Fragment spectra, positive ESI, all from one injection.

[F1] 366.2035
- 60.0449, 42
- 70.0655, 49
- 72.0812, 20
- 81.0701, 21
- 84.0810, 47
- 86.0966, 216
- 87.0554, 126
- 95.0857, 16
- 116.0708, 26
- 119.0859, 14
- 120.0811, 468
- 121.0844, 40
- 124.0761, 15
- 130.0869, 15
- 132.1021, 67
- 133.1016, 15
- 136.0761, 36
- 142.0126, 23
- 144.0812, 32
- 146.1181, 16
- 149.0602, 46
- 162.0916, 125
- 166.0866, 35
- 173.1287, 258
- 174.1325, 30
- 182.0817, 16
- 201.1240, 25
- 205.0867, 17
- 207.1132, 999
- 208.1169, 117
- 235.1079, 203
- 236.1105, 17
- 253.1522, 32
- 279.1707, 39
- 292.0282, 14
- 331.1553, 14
Likely formula C18H27N3O5 ([M+H]+, ion C18H28N3O5+). Likely class: Polypeptides. Observed at 165 s.
Structure candidates for C18H27N3O5 [M+H]+, most likely first: Ser-Phe-Leu, CC(C)CC(NC(=O)C(Cc1ccccc1)NC(=O)C(N)CO)C(=O)O (0.20) | Ser-Phe-Ile, CCC(C)C(NC(=O)C(Cc1ccccc1)NC(=O)C(N)CO)C(=O)O (0.14) | none of these (0.66)
Annotated peaks: 235.1079: C12H15N2O3+ | 207.1132: C11H15N2O2+ | 173.1287: C8H17N2O2+ | 162.0916: C10H12NO+ | 149.0602: C9H9O2+ | 132.1021: C6H14NO2+ | 120.0811: C8H10N+ | 87.0554: C3H7N2O+ | 86.0966: C5H12N+ | 84.0810: C5H10N+ | 70.0655: C4H8N+ | 60.0449: C2H6NO+

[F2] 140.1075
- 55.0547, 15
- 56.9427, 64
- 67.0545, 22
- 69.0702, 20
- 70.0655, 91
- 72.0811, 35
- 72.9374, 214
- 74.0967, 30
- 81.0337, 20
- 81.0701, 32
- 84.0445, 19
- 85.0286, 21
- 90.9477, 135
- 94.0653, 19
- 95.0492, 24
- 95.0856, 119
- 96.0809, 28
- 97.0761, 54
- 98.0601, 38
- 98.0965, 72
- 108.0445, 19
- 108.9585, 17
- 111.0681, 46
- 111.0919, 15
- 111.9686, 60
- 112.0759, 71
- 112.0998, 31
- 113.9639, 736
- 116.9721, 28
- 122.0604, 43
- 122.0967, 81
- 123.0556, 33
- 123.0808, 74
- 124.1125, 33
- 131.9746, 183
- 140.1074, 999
Tentative composition C8H14NO+. Observed at 166 s.

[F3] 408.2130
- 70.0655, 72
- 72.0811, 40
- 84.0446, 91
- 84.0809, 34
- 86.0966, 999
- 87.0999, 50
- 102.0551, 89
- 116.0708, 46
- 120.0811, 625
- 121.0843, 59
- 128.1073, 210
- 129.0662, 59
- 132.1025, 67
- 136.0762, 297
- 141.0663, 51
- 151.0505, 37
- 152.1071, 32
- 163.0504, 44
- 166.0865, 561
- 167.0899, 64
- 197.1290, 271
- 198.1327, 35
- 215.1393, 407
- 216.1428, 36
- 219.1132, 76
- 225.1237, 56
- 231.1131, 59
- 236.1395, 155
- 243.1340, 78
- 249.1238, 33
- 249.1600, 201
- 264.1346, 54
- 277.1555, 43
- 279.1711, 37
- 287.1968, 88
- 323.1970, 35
[M+H]+ of C20H29N3O6; a weak lead is Glu-Ile-Phe, CCC(C)C(NC(=O)C(N)CCC(=O)O)C(=O)NC(Cc1ccccc1)C(=O)O or something close to it. Likely class: Polypeptides. Observed at 166 s.
Structure candidates for C20H29N3O6 [M+H]+, most likely first: Glu-Leu-Phe, CC(C)CC(NC(=O)C(N)CCC(=O)O)C(=O)NC(Cc1ccccc1)C(=O)O (0.30) | Glu-Ile-Phe, CCC(C)C(NC(=O)C(N)CCC(=O)O)C(=O)NC(Cc1ccccc1)C(=O)O (0.28) | none of these (0.42)
Annotated peaks: 287.1968: C14H27N2O4+ | 277.1555: C15H21N2O3+ | 264.1346: C13H18N3O3+ | 249.1600: C14H21N2O2+ | 243.1340: C11H19N2O4+ | 236.1395: C12H18N3O2+ | 231.1131: C13H15N2O2+ | 225.1237: C11H17N2O3+ | 219.1132: C12H15N2O2+ | 215.1393: C10H19N2O3+ | 197.1290: C10H17N2O2+ | 166.0865: C9H12NO2+ | 163.0504: C8H7N2O2+ | 141.0663: C6H9N2O2+ | 136.0762: C8H10NO+ | 132.1025: C6H14NO2+ | 129.0662: C5H9N2O2+ | 128.1073: C7H14NO+ | 120.0811: C8H10N+ | 116.0708: C5H10NO2+ | 102.0551: C4H8NO2+ | 86.0966: C5H12N+ | 84.0446: C4H6NO+ | 70.0655: C4H8N+

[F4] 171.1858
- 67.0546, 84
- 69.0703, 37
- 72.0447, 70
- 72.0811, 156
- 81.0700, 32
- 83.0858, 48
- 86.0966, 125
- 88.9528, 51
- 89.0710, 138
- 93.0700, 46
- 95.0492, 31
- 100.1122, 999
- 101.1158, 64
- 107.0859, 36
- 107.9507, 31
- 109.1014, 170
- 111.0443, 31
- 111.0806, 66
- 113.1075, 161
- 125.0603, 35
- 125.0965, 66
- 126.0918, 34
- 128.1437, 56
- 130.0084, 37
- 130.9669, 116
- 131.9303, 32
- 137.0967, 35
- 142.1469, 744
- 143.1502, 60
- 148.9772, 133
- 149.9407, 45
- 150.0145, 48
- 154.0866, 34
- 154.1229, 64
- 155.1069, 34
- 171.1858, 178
Likely formula C10H22N2 ([M+H]+, ion C10H23N2+). Observed at 167 s.
Structure candidates for C10H22N2 [M+H]+, most likely first: N,N,N',N'-tetraethylethene-1,2-diamine, CCN(C=CN(CC)CC)CC (0.17) | none of these (0.83)
Annotated peaks: 171.1858: C10H23N2+ (precursor) | 128.1437: C8H18N+ | 113.1075: C6H13N2+ | 100.1122: C6H14N+ | 93.0700: C7H9+ | 86.0966: C5H12N+ | 83.0858: C6H11+ | 72.0811: C4H10N+ | 67.0546: C5H7+

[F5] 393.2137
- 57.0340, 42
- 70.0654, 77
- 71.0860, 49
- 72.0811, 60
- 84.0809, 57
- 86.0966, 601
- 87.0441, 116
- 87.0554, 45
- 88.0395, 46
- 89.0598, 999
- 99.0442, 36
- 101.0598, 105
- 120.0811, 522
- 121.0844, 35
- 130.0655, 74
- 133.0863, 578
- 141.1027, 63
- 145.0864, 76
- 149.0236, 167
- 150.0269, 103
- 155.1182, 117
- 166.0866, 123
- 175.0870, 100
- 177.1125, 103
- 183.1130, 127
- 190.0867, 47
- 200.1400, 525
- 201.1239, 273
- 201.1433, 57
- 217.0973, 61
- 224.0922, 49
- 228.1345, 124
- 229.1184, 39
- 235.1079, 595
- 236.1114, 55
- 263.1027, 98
[M+H]+ of C19H28N4O5; a weak lead is Phe-Leu-Asn, CC(C)CC(NC(=O)C(N)Cc1ccccc1)C(=O)NC(CC(N)=O)C(=O)O or something close to it. Observed at 168 s.
Annotated peaks: 263.1027: C13H15N2O4+ | 235.1079: C12H15N2O3+ | 228.1345: C10H18N3O3+ | 224.0922: C11H14NO4+ | 217.0973: C12H13N2O2+ | 201.1239: C9H17N2O3+ | 200.1400: C9H18N3O2+ | 190.0867: C11H12NO2+ | 183.1130: C9H15N2O2+ | 175.0870: C10H11N2O+ | 166.0866: C9H12NO2+ | 155.1182: C8H15N2O+ | 149.0236: C8H5O3+ | 145.0864: C7H13O3+ | 141.1027: C7H13N2O+ | 130.0655: C9H8N+ | 120.0811: C8H10N+ | 101.0598: C5H9O2+ | 88.0395: C3H6NO2+ | 87.0554: C3H7N2O+ | 87.0441: C4H7O2+ | 86.0966: C5H12N+ | 84.0809: C5H10N+ | 72.0811: C4H10N+ | 71.0860: C5H11+ | 70.0654: C4H8N+ | 57.0340: C3H5O+

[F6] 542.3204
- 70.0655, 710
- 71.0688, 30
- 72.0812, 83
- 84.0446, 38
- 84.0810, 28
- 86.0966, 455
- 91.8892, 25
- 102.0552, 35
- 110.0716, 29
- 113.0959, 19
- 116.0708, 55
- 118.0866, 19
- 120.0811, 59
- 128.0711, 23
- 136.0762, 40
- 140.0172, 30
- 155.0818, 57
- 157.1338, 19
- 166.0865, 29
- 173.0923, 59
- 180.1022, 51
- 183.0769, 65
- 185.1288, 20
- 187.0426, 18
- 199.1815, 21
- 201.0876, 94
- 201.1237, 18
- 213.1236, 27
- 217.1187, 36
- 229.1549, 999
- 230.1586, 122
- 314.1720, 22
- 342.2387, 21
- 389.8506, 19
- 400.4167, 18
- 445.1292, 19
Tentative composition C25H44N5O8+. Observed at 170 s.
Annotated peaks: 229.1549: C11H21N2O3+ | 201.0876: C8H13N2O4+ | 183.0769: C8H11N2O3+ | 180.1022: C10H14NO2+ | 173.0923: C7H13N2O3+ | 155.0818: C7H11N2O2+ | 120.0811: C8H10N+ | 116.0708: C5H10NO2+ | 86.0966: C5H12N+ | 72.0812: C4H10N+ | 70.0655: C4H8N+

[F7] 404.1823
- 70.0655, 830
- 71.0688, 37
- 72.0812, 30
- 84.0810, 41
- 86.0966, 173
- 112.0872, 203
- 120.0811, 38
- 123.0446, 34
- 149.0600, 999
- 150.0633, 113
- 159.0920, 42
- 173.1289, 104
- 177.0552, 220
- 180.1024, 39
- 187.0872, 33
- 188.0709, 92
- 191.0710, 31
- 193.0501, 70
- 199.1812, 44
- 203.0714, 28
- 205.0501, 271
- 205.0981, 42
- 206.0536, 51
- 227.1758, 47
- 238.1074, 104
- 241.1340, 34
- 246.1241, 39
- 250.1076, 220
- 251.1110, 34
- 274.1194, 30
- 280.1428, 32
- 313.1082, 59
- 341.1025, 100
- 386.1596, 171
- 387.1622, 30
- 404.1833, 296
Formula candidates: C20H26N3O6+ 0.74. If right, neutral C20H25N3O6, [M+H]+. Assuming C20H26N3O6+: assigned ions: 313.1082 C18H17O5+, 250.1076 C13H16NO4+, 238.1074 C12H16NO4+, 205.0981 C11H13N2O2+, 205.0501 C11H9O4+, 193.0501 C10H9O4+, 188.0709 C11H10NO2+, 177.0552 C10H9O3+, 173.1289 C8H17N2O2+, 159.0920 C10H11N2+, 149.0600 C9H9O2+, 112.0872 C5H10N3+, 86.0966 C5H12N+, 84.0810 C5H10N+, 70.0655 C4H8N+. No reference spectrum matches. Observed at 171 s.

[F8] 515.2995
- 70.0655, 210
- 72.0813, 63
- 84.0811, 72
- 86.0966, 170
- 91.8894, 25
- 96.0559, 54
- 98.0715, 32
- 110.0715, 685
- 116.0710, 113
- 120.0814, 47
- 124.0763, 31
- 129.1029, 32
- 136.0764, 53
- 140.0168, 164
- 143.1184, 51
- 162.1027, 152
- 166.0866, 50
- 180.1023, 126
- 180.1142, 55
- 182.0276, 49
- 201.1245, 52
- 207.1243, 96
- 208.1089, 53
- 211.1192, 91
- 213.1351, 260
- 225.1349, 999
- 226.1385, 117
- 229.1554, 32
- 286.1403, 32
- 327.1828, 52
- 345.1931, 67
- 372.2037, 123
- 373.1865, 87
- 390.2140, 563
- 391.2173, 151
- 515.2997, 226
Low-mass fragments fit 162.1027 C9H12N3+, 143.1184 C7H15N2O+, 136.0764 C8H10NO+, 116.0710 C5H10NO2+, 110.0715 C5H8N3+, 96.0559 C4H6N3+, 86.0966 C5H12N+, 84.0811 C5H10N+, 72.0813 C4H10N+, 70.0655 C4H8N+. Possible markers: 110.0715 (histidine immonium), 86.0966 (leucine or isoleucine immonium), 70.0655 (proline immonium). No confident formula. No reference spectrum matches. Observed at 173 s.

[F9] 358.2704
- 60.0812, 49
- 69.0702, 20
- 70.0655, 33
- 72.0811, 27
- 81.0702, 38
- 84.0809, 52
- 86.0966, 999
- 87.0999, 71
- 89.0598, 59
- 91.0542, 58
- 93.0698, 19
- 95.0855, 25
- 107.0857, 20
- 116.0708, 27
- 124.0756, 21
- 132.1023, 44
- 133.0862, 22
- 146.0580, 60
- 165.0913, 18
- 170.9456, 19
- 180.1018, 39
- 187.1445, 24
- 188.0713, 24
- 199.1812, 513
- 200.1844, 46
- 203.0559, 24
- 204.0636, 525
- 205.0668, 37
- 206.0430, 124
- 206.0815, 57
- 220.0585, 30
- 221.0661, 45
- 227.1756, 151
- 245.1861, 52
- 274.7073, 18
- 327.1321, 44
[M+H]+ of C18H35N3O4; a weak lead is Leu-Leu-Ile, CCC(C)C(NC(=O)C(CC(C)C)NC(=O)C(N)CC(C)C)C(=O)O or something close to it. Observed at 174 s.
Annotated peaks: 245.1861: C12H25N2O3+ | 227.1756: C12H23N2O2+ | 199.1812: C11H23N2O+ | 132.1023: C6H14NO2+ | 91.0542: C7H7+ | 86.0966: C5H12N+ | 84.0809: C5H10N+ | 60.0812: C3H10N+

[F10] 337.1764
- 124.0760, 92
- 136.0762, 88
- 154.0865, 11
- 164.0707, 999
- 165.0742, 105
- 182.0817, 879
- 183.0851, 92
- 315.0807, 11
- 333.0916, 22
Likely formula C17H24N2O5 ([M+H]+, ion C17H25N2O5+). A better scan would help confirm this. Observed at 174 s.
Annotated peaks: 182.0817: C9H12NO3+ | 164.0707: C9H10NO2+ | 136.0762: C8H10NO+ | 124.0760: C7H10NO+

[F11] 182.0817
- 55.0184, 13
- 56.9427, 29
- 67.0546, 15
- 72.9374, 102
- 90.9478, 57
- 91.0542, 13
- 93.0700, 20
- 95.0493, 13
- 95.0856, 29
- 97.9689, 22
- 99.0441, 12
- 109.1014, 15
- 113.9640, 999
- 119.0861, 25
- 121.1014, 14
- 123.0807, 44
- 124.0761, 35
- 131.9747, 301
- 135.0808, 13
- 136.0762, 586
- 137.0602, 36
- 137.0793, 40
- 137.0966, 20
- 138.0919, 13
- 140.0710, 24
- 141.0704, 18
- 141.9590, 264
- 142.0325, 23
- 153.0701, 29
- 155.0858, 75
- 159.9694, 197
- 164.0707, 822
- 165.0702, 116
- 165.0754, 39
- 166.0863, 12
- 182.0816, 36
Tentative composition C9H12NO3+. Much of the strong signal is not assigned to this ion. Observed at 175 s.

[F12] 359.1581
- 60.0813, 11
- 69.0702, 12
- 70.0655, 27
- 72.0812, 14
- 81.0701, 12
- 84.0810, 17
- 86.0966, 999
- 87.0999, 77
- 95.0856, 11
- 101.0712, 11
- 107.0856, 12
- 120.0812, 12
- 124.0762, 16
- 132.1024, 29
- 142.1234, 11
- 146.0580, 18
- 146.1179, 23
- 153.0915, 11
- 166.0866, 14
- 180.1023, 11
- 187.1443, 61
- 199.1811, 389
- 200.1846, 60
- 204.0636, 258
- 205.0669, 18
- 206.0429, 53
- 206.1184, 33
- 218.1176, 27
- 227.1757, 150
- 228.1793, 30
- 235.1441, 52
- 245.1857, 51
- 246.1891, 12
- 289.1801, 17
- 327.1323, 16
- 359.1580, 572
Likely formula C17H24N2O5 ([M+Na]+, ion C17H24N2NaO5+). Observed at 176 s.
Annotated peaks: 359.1580: C17H24N2NaO5+ (precursor) | 235.1441: C13H19N2O2+ | 206.0429: C8H9NNaO4+ | 204.0636: C9H11NNaO3+ | 187.1443: C9H19N2O2+ | 86.0966: C5H12N+

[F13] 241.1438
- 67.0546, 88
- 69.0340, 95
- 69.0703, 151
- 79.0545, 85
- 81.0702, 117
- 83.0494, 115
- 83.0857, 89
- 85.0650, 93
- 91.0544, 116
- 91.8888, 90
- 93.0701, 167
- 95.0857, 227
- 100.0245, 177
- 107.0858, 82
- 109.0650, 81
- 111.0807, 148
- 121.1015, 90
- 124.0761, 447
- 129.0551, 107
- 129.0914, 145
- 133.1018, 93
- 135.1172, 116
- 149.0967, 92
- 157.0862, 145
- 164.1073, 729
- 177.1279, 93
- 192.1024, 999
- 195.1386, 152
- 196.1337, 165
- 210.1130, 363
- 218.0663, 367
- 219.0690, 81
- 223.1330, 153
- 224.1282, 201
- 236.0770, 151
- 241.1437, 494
Likely formula C13H20O4 ([M+H]+, ion C13H21O4+). Much of the strong signal is not assigned to this ion. Observed at 177 s.

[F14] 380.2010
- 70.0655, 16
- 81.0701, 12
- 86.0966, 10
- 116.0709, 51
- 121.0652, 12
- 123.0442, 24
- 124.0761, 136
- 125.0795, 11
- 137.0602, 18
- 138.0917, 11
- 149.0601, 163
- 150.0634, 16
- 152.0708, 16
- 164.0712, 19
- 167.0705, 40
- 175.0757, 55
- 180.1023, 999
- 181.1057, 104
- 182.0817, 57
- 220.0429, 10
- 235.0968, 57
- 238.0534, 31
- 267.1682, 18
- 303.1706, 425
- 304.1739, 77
Low-mass fragments fit 124.0761 C7H10NO+, 116.0709 C5H10NO2+. Formula candidates: C19H30N3O3S+ 0.48. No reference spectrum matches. Observed at 178 s.

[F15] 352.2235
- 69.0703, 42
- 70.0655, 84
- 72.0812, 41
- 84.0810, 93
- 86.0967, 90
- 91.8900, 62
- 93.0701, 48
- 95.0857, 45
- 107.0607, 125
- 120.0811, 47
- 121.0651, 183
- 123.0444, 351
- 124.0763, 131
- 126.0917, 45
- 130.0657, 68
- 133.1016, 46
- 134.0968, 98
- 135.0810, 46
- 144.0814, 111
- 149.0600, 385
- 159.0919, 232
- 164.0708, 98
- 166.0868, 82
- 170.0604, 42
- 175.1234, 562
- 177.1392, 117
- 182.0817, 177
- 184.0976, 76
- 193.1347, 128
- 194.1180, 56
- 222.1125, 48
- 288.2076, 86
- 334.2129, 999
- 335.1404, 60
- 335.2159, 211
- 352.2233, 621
Tentative composition C18H30N3O4+. This spectrum alone may not be enough to confirm it. Observed at 178 s.
Structure candidates for C18H29N3O4 [M+H]+, most likely first: CC(=O)NCCCCNCCCNC(=O)CCc1ccc(O)c(O)c1 (in silico) (0.07) | CC(=O)NCCCNCCCCNC(=O)CCc1ccc(O)c(O)c1 (in silico) (0.03) | none of these (0.90)
Annotated peaks: 352.2233: C18H30N3O4+ (precursor) | 334.2129: C18H28N3O3+ | 288.2076: C17H26N3O+ | 222.1125: C12H16NO3+ | 194.1180: C11H16NO2+ | 193.1347: C11H17N2O+ | 184.0976: C9H14NO3+ | 182.0817: C9H12NO3+ | 177.1392: C11H17N2+ | 175.1234: C11H15N2+ | 170.0604: C11H8NO+ | 166.0868: C9H12NO2+ | 164.0708: C9H10NO2+ | 159.0919: C10H11N2+ | 149.0600: C9H9O2+ | 144.0814: C10H10N+ | 135.0810: C9H11O+ | 134.0968: C9H12N+ | 133.1016: C10H13+ | 130.0657: C9H8N+ | 126.0917: C7H12NO+ | 124.0763: C7H10NO+ | 123.0444: C7H7O2+ | 121.0651: C8H9O+ | 120.0811: C8H10N+ | 107.0607: C6H7N2+ | 95.0857: C7H11+ | 93.0701: C7H9+ | 86.0967: C5H12N+ | 84.0810: C5H10N+ | 72.0812: C4H10N+ | 70.0655: C4H8N+ | 69.0703: C5H9+

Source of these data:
Source: Homo sapiens
Instrument: Q Exactive
Preparation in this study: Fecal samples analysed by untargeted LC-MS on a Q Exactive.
Material: feces
Clinical group: inflammatory bowel disease
Dataset: IBD Stool Samples Metabolomics
Tags: metabolomics, LCMS, Untargeted Metabolomics, Stool
Accession: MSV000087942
